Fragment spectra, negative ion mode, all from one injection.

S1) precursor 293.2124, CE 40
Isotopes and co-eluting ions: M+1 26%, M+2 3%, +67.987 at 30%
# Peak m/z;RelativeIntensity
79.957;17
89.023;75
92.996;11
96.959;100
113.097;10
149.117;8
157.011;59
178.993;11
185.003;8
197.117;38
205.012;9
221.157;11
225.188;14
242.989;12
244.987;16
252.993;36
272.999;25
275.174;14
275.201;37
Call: Not annotated. Retention 7.3 min.

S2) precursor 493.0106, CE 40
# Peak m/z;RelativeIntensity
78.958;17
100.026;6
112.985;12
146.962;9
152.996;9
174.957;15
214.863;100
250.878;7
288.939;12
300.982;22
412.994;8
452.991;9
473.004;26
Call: Reads as inorganic or metal-containing ion. The spectrum may be mixed. Retention 7.3 min.

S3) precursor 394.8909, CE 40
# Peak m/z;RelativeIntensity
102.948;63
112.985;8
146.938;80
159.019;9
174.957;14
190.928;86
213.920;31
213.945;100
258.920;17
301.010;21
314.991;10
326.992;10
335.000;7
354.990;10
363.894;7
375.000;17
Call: Reads as inorganic or metal-containing ion. The spectrum may be mixed. Retention 7.3 min.

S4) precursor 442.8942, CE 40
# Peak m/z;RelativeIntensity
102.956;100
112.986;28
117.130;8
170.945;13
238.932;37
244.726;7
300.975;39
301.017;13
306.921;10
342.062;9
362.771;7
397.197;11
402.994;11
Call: Reads as inorganic or metal-containing ion. The spectrum may be mixed. Retention 7.3 min.

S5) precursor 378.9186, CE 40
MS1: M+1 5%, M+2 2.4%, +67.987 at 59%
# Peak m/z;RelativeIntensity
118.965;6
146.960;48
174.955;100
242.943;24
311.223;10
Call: Reads as inorganic or metal-containing ion. Retention 7.3 min.

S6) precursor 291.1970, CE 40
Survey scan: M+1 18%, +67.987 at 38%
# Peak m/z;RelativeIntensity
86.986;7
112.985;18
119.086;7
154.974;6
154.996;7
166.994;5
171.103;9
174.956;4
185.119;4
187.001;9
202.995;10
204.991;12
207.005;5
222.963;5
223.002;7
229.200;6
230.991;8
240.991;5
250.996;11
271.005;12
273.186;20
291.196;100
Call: C18H27O3-; most likely C18H28O3 as [M-H]-. No structure assigned. Retention 7.3 min.

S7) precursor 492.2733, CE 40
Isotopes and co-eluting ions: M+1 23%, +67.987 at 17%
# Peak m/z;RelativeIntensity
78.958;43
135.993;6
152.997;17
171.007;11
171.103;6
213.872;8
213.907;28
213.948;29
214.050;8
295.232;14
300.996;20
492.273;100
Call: Ion formula probably C23H43NO8P-. Retention 7.3 min.

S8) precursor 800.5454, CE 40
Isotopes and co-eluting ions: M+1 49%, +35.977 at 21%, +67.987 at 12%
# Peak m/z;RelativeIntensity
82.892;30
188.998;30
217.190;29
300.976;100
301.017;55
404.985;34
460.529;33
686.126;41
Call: Ion formula probably C43H79NO10P-. Retention 7.3 min.

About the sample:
Sample origin: Triticum aestivum
Acquired on: Thermo Q Exactive HF-X Orbitrap
Extract: 80% methanol
Strain: Zhoumai 22
Material: grain
Method: negative polarity, C18
This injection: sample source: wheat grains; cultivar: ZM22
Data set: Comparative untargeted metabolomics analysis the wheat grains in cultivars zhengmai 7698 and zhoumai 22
